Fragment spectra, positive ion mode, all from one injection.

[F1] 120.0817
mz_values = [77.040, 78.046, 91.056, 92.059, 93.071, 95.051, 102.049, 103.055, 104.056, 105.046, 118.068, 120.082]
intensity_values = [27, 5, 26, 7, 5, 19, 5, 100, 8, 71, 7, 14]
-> Composition C8H10N+; not identified further. May be an in-source fragment. Some main peaks are unassigned, so the spectrum may be mixed. Observed at 0.5 min.

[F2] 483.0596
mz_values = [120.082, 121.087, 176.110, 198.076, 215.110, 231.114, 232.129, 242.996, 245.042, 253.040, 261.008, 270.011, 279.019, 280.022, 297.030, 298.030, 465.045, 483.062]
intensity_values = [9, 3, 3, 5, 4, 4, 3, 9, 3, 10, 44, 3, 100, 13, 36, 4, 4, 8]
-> By mass alone: 120.082 C8H10N+. Ranked ion formulas (unconfirmed): C15H21N2O12P2+ 0.10. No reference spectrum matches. Observed at 2.8 min.

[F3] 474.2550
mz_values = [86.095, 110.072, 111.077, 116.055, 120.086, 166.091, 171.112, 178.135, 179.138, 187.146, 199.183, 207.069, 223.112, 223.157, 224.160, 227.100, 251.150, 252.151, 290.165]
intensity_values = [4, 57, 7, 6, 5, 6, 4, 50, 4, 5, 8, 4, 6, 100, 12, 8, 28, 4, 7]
annotation = ["", "C5H8N3+", "", "", "", "", "", "C10H16N3+", "", "C9H19N2O2+", "C11H23N2O+", "", "C16H15O+", "", "", "C5H15N4O6+", "C11H23O6+", "", ""]
-> C20H36N5O8+; most likely C20H35N5O8 as [M+H]+. No structure assigned. This scan alone may not settle the call. Observed at 3.3 min.

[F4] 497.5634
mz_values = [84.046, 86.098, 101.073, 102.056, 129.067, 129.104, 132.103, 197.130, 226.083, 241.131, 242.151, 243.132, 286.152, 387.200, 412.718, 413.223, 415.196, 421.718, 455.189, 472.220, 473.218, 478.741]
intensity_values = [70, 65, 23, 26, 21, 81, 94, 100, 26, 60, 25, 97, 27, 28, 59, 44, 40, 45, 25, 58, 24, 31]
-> By mass alone: 129.104 C6H13N2O+, 102.056 C4H8NO2+. No formula scored well. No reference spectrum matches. Observed at 3.5 min.

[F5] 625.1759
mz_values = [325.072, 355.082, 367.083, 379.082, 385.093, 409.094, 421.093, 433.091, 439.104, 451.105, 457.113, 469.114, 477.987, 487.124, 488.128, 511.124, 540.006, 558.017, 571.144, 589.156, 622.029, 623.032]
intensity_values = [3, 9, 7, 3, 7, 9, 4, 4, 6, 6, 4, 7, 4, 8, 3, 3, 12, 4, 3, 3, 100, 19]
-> Composition C28H33O16+; not identified further. Some main peaks are unassigned, so the spectrum may be mixed. Observed at 3.5 min.

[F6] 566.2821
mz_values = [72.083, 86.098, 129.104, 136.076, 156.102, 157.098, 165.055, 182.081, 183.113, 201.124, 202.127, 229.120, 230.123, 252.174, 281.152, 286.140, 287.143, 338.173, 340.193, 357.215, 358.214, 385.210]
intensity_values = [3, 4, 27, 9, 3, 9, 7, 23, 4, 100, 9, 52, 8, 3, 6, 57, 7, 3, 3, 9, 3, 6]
annotation = ["", "", "C6H13N2O+", "C8H10NO+", "", "C7H13N2O2+", "C9H9O3+", "", "", "C9H17N2O3+", "", "C10H17N2O4+", "", "", "C14H21N2O4+", "C12H20N3O5+", "", "", "", "", "", "C17H29N4O6+"]
-> Best ion formula, uncertain: C26H40N5O9+. Observed at 3.6 min.
Candidates for C26H39N5O9 [M+H]+, with the chance of each: CC(=O)NC(CCCCN)C(=O)NC(CC(=O)O)C(=O)NC(C(=O)NC(Cc1ccc(O)cc1)C(=O)O)C(C)C, p=0.15 | something else, p=0.85

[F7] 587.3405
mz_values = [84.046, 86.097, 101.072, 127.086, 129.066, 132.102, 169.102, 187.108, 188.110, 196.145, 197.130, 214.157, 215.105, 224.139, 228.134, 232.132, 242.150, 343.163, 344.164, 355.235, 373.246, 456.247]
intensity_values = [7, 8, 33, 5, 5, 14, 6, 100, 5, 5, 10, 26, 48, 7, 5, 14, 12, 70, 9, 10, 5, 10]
annotation = ["C4H6NO+", "C5H12N+", "C4H9N2O+", "", "C5H9N2O2+", "", "C13H13+", "C8H15N2O3+", "", "C10H18N3O+", "C10H17N2O2+", "C10H20N3O2+", "", "", "", "", "", "C14H23N4O6+", "", "", "C17H33N4O5+", "C20H34N5O7+"]
-> C26H47N6O9+; most likely C26H46N6O9 as [M+H]+. No structure assigned. Observed at 3.9 min.

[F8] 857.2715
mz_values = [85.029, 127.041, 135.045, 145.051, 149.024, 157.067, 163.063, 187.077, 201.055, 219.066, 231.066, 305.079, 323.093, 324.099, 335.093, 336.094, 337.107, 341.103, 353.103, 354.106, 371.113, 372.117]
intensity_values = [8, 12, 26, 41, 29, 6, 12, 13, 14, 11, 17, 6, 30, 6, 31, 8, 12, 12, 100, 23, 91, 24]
annotation = ["C4H5O2+", "C6H7O3+", "C8H7O2+", "C6H9O4+", "C8H5O3+", "", "", "C12H11O2+", "C12H9O3+", "C12H11O4+", "C13H11O4+", "", "C19H15O5+", "", "C20H15O5+", "", "C20H17O5+", "C19H17O6+", "C20H17O6+", "", "C20H19O7+", ""]
-> [M+H]+ of C38H48O22; a weak lead is O=C(c1ccc2c(c1)OCO2)C1COC(c2ccc3c(c2)OCO3)C1COC1OC(CO)C(OC2OC(CO)C(OC3OC(CO)C(O)C(O)C3O)C(O)C2O)C(O)C1O or something close to it. Observed at 4.1 min.

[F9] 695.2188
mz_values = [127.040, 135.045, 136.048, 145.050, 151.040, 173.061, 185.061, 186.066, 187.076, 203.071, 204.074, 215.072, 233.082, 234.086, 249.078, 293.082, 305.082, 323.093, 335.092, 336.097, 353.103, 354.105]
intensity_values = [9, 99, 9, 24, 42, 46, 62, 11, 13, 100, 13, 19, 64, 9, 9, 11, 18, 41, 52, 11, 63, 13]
annotation = ["C6H7O3+", "C8H7O2+", "", "C6H9O4+", "C8H7O3+", "C11H9O2+", "C12H9O2+", "", "C12H11O2+", "C12H11O3+", "", "C13H11O3+", "C13H13O4+", "", "C13H13O5+", "C18H13O4+", "C19H13O4+", "C19H15O5+", "C20H15O5+", "", "C20H17O6+", ""]
-> [M+H]+ of C32H38O17; a weak lead is OCC1OC(OC2C(O)C(CO)OC(Oc3cc4c(cc3C3OCC5C(c6ccc7c(c6)OCO7)OCC35)OCO4)C2O)C(O)C(O)C1O or something close to it. Likely class: Lignan glycosides. Observed at 4.2 min.
Candidates for C32H38O17 [M+H]+, with the chance of each: Neocuscutoside C, OCC1OC(OCC2OC(Oc3cc4c(cc3C3OCC5C(c6ccc7c(c6)OCO7)OCC35)OCO4)C(O)C(O)C2O)C(O)C(O)C1O, p=0.20 | Sesaminol glucosyl-(1->2)-glucoside, OCC1OC(OC2C(Oc3cc4c(cc3C3OCC5C(c6ccc7c(c6)OCO7)OCC35)OCO4)OC(CO)C(O)C2O)C(O)C(O)C1O, p=0.16 | OCC1OC(OC2C(CO)OC(Oc3cc4c(cc3C3OCC5C(c6ccc7c(c6)OCO7)OCC35)OCO4)C(O)C2O)C(O)C(O)C1O, p=0.07 | OCC1OC(OC2C(O)C(CO)OC(Oc3cc4c(cc3C3OCC5C(c6ccc7c(c6)OCO7)OCC35)OCO4)C2O)C(O)C(O)C1O, p=0.04 | something else, p=0.53

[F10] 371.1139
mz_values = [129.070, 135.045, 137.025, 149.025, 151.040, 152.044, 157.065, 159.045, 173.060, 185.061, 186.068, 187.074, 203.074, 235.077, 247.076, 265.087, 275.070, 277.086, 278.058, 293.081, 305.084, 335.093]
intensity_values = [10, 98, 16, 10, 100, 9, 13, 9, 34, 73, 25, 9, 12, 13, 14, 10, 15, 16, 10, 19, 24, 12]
annotation = ["C10H9+", "C8H7O2+", "", "C8H5O3+", "C8H7O3+", "", "C11H9O+", "C10H7O2+", "C11H9O2+", "C12H9O2+", "C12H10O2+•", "", "", "C16H11O2+", "C17H11O2+", "C17H13O3+", "", "C18H13O3+ (C2H6O4 lost)", "", "C18H13O4+ (C2H6O3 lost)", "C19H13O4+ (CH6O3 lost)", "C20H15O5+ (2 H2O lost)"]
-> [M+H]+ of C20H18O7; a weak lead is Oc1c(C2OCC3C(c4ccc5c(c4)OCO5)OCC23)ccc2c1OCO2 or something close to it. Likely class: Furanoid lignans. Observed at 4.2 min.
Candidates for C20H18O7 [M+H]+, with the chance of each: sesamolin, c1cc2c(cc1OC1OCC3C(c4ccc5c(c4)OCO5)OCC13)OCO2, p=0.30 | Episesaminol, Oc1cc2c(cc1C1OCC3C(c4ccc5c(c4)OCO5)OCC13)OCO2, p=0.30 | Oc1cc(C2OCC3C(c4ccc5c(c4)OCO5)OCC23)cc2c1OCO2, p=0.05 | Oc1c(C2OCC3C(c4ccc5c(c4)OCO5)OCC23)ccc2c1OCO2, p=0.05 | c1cc2c(cc1C1OCC3C(COC3c3ccc4c(c3)OCO4)O1)OCO2, p=0.05 | something else, p=0.25

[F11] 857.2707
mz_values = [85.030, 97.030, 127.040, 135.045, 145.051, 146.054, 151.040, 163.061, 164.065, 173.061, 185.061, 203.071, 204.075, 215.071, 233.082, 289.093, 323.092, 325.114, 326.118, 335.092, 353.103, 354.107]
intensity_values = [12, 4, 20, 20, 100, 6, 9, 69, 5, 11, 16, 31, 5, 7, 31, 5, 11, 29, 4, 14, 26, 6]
annotation = ["C4H5O2+", "C5H5O2+", "C6H7O3+", "C8H7O2+", "C6H9O4+", "", "C8H7O3+", "C6H11O5+", "", "C11H9O2+", "C12H9O2+", "C12H11O3+", "", "C13H11O3+", "C13H13O4+", "C12H17O8+", "C19H15O5+", "C12H21O10+", "", "C20H15O5+", "C20H17O6+", ""]
-> [M+H]+ of C38H48O22; a weak lead is OCC1OC(OCC2OC(Oc3cc4c(cc3C3OCC5C(c6ccc7c(c6)OCO7)OCC35)OCO4)C(OC3OC(CO)C(O)C(O)C3O)C(O)C2O)C(O)C(O)C1O or something close to it. Observed at 4.2 min.
Candidates for C38H48O22 [M+H]+, with the chance of each: OCC1OC(OCC2OC(Oc3cc4c(cc3C3OCC5C(c6ccc7c(c6)OCO7)OCC35)OCO4)C(OC3OC(CO)C(O)C(O)C3O)C(O)C2O)C(O)C(O)C1O, p=0.27 | OCC1OC(OCC2OC(Oc3cc4c(cc3C3OCC5C(c6ccc7c(c6)OCO7)OCC35)OCO4)C(O)C(OC3OC(CO)C(O)C(O)C3O)C2O)C(O)C(O)C1O, p=0.12 | OCC1OC(OCC2OC(OCC3OC(Oc4cc5c(cc4C4OCC6C(c7ccc8c(c7)OCO8)OCC46)OCO5)C(O)C(O)C3O)C(O)C(O)C2O)C(O)C(O)C1O, p=0.07 | something else, p=0.54

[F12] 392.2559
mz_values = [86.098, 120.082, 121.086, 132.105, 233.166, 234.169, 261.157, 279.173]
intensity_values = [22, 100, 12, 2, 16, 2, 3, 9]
annotation = ["", "C8H10N+", "", "", "C14H21N2O+", "", "", "C15H23N2O3+"]
-> [M+H]+ of C21H33N3O4; a weak lead is Phe-Leu-Ile, CCC(C)C(NC(=O)C(CC(C)C)NC(=O)C(N)Cc1ccccc1)C(=O)O or something close to it. Likely class: Polypeptides. Observed at 4.3 min.

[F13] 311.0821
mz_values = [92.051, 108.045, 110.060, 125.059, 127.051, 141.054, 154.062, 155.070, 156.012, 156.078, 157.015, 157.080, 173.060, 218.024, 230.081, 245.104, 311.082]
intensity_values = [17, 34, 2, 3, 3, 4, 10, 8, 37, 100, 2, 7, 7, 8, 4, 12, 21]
annotation = ["C6H6N+", "C6H6NO+", "", "", "", "", "C6H8N3O2+", "", "C6H6NO2S+", "C6H10N3O2+", "", "", "", "C6H8N3O4S+ (C6H7N lost)", "", "C12H13N4O2+ (H2O2S lost)", "precursor"]
-> Likely Sulfadimethoxine, COc1cc(NS(=O)(=O)c2ccc(N)cc2)nc(OC)n1 (C12H14N4O4S, [M+H]+). Likely class: Benzene and substituted derivatives. Observed at 4.4 min.
Candidates for C12H14N4O4S [M+H]+, with the chance of each: Sulfadimethoxine, COc1cc(NS(=O)(=O)c2ccc(N)cc2)nc(OC)n1, p=0.79 | sulphamoprine, COc1cc(OC)nc(NS(=O)(=O)c2ccc(N)cc2)n1, p=0.09 | Sulfadoxine, COc1ncnc(NS(=O)(=O)c2ccc(N)cc2)c1OC, p=0.05 | something else, p=0.07

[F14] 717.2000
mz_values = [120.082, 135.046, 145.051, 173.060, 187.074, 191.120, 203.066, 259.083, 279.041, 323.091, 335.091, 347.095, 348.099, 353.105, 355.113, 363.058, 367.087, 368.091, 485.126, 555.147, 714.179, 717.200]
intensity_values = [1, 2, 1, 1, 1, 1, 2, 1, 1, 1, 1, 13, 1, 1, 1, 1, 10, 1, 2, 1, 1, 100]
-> Neutral losses: C6H10O5 to 555.147. By mass alone: 120.082 C8H10N+. No formula scored well. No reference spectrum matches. Observed at 4.4 min.

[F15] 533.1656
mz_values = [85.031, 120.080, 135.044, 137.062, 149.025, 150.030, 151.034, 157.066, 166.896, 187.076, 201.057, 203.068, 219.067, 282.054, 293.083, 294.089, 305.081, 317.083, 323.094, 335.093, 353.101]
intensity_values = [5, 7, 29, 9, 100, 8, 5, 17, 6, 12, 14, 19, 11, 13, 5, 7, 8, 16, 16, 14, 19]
annotation = ["", "", "C8H7O2+", "", "C8H5O3+", "", "", "C11H9O+", "", "C12H11O2+", "C12H9O3+", "", "C12H11O4+", "C16H10O5+•", "C18H13O4+", "", "C19H13O4+", "", "C19H15O5+", "C20H15O5+", ""]
-> [M+H]+ of C26H28O12; a weak lead is OCC1OC(OC2OC(c3ccc4c(c3)OCO4)C3COC(c4ccc5c(c4)OCO5)C23)C(O)C(O)C1O or something close to it. Observed at 4.4 min.
Candidates for C26H28O12 [M+H]+, with the chance of each: OCC1OC(OC2OC(c3ccc4c(c3)OCO4)C3COC(c4ccc5c(c4)OCO5)C23)C(O)C(O)C1O, p=0.24 | Sesaminol glucoside, OCC1OC(Oc2cc3c(cc2C2OCC4C(c5ccc6c(c5)OCO6)OCC24)OCO3)C(O)C(O)C1O, p=0.05 | something else, p=0.71

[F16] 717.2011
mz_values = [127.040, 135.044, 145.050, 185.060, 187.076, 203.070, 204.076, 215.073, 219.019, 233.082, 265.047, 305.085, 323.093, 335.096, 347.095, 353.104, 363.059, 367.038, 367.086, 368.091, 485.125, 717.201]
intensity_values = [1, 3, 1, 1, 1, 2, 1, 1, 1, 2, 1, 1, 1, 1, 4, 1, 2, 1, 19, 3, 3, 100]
annotation = ["C6H7O3+", "C8H7O2+", "C6H9O4+", "C12H9O2+", "C12H11O2+", "C10H12NaO3+", "", "C13H11O3+", "", "C13H13O4+", "C14H10NaO4+", "C10H18NaO9+", "", "C11H20NaO10+", "", "C20H17O6+", "C13H15O12+", "", "C11H20NaO12+", "", "", "precursor"]
-> [M+Na]+ of C32H38O17; a weak lead is Sesaminol glucosyl-(1->2)-glucoside, OCC1OC(OC2C(Oc3cc4c(cc3C3OCC5C(c6ccc7c(c6)OCO7)OCC35)OCO4)OC(CO)C(O)C2O)C(O)C(O)C1O or something close to it. This scan alone may not settle the call. Observed at 4.5 min.
Candidates for C32H38O17 [M+Na]+, with the chance of each: Sesaminol glucosyl-(1->2)-glucoside, OCC1OC(OC2C(Oc3cc4c(cc3C3OCC5C(c6ccc7c(c6)OCO7)OCC35)OCO4)OC(CO)C(O)C2O)C(O)C(O)C1O, p=0.17 | Neocuscutoside C, OCC1OC(OCC2OC(Oc3cc4c(cc3C3OCC5C(c6ccc7c(c6)OCO7)OCC35)OCO4)C(O)C(O)C2O)C(O)C(O)C1O, p=0.04 | OCC1OC(OC2C(CO)OC(Oc3cc4c(cc3C3OCC5C(c6ccc7c(c6)OCO7)OCC35)OCO4)C(O)C2O)C(O)C(O)C1O, p=0.04 | OCC1OC(OC2C(O)C(CO)OC(Oc3cc4c(cc3C3OCC5C(c6ccc7c(c6)OCO7)OCC35)OCO4)C2O)C(O)C(O)C1O, p=0.03 | something else, p=0.72

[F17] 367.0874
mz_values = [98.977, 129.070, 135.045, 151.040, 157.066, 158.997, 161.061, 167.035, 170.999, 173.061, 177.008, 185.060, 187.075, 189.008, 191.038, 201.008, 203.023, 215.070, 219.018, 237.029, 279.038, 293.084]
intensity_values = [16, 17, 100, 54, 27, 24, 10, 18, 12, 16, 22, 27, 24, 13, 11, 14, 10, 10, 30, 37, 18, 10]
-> Probably not a sample metabolite as such: calcium adduct ion, CaC7H23N2O12+. Observed at 4.5 min.

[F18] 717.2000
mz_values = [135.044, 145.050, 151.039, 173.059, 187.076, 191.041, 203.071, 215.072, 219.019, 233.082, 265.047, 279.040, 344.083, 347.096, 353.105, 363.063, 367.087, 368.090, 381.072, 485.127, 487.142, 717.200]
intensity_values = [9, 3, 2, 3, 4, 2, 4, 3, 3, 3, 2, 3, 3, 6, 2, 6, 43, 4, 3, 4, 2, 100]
annotation = ["C8H7O2+", "C6H9O4+", "C8H7O3+", "", "C12H11O2+", "", "C12H11O3+", "C13H11O3+", "", "C13H13O4+", "", "", "", "C12H20NaO10+", "C20H17O6+", "", "", "", "", "C19H26NaO13+", "C26H24NaO8+", "precursor"]
-> [M+Na]+ of C32H38O17; a weak lead is Sesaminol glucosyl-(1->2)-glucoside, OCC1OC(OC2C(Oc3cc4c(cc3C3OCC5C(c6ccc7c(c6)OCO7)OCC35)OCO4)OC(CO)C(O)C2O)C(O)C(O)C1O or something close to it. This scan alone may not settle the call. Observed at 4.5 min.
Candidates for C32H38O17 [M+Na]+, with the chance of each: Sesaminol glucosyl-(1->2)-glucoside, OCC1OC(OC2C(Oc3cc4c(cc3C3OCC5C(c6ccc7c(c6)OCO7)OCC35)OCO4)OC(CO)C(O)C2O)C(O)C(O)C1O, p=0.17 | Neocuscutoside C, OCC1OC(OCC2OC(Oc3cc4c(cc3C3OCC5C(c6ccc7c(c6)OCO7)OCC35)OCO4)C(O)C(O)C2O)C(O)C(O)C1O, p=0.04 | OCC1OC(OC2C(CO)OC(Oc3cc4c(cc3C3OCC5C(c6ccc7c(c6)OCO7)OCC35)OCO4)C(O)C2O)C(O)C(O)C1O, p=0.04 | OCC1OC(OC2C(O)C(CO)OC(Oc3cc4c(cc3C3OCC5C(c6ccc7c(c6)OCO7)OCC35)OCO4)C2O)C(O)C(O)C1O, p=0.03 | something else, p=0.72

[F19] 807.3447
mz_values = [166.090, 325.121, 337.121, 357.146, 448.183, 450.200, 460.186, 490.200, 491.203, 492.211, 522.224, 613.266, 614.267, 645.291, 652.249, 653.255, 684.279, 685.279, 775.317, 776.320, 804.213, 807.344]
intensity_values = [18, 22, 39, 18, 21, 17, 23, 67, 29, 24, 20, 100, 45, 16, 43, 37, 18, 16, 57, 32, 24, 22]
annotation = ["", "C18H17N2O4+", "", "C19H21N2O5+", "C19H30NO11+", "C19H32NO11+", "C20H30NO11+", "C27H28N3O6+", "", "C21H34NO12+", "", "", "", "C34H45O12+", "", "", "C34H42N3O12+", "", "", "", "", "precursor"]
-> [M+H]+ of C41H50N4O13; a weak lead is C=CC1=C(C)C(Cc2[nH]c(C3c4[nH]c(Cc5[nH]c(C=O)c(C)c5CCOC5OC(CO)C(O)C(O)C5O)c(C)c4C(=O)C3C(=O)OC)c(CCC(=O)O)c2C)NC1=O or something close to it. Likely class: Tetrapyrroles and derivatives. Observed at 4.6 min.
Candidates for C41H50N4O13 [M+H]+, with the chance of each: C=CC1=C(C)C(Cc2[nH]c(C3c4[nH]c(Cc5[nH]c(C=O)c(C)c5CCOC5OC(CO)C(O)C(O)C5O)c(C)c4C(=O)C3C(=O)OC)c(CCC(=O)O)c2C)NC1=O, p=0.61 | something else, p=0.39

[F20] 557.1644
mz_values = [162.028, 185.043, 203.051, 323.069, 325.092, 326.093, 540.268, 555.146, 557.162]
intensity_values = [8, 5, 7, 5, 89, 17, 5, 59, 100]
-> Ranked ion formulas (unconfirmed): C23H29N2O14+ 0.17. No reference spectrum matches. Observed at 4.8 min.

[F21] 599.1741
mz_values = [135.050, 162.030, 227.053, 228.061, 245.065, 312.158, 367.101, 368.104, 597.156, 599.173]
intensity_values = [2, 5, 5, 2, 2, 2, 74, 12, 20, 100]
annotation = ["", "", "C8H12NaO6+", "", "", "", "C15H20NaO9+", "", "", "precursor"]
-> C28H32NaO13+; most likely C28H32O13 as [M+Na]+. No structure assigned. Observed at 5.2 min.

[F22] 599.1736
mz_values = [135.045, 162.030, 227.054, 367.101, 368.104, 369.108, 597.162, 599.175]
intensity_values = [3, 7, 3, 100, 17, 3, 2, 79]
annotation = ["", "", "", "C15H20NaO9+", "", "", "", "precursor"]
-> C28H32NaO13+; most likely C28H32O13 as [M+Na]+. No structure assigned. Observed at 5.3 min.

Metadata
Source given for the study: food metagenome
MS platform: maXis
Preparation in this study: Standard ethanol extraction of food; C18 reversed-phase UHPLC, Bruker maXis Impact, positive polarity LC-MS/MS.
Study design: Untargeted metabolomics of a plate of diverse complex foods from the Global FoodOmics project, extracted with ethanol. The runs cover many different foods with no controlled comparison, plus solvent blanks and a standard mix.
Extract: ethanol
Method: C18 RP-UHPLC, maXis Impact, positive LC-MS/MS
Material: Hummus
Dataset: GFOP - Food - Plate13 complex
Keywords: Global FoodOmics, GFOP, food, complex foods, metabolome, microbiome
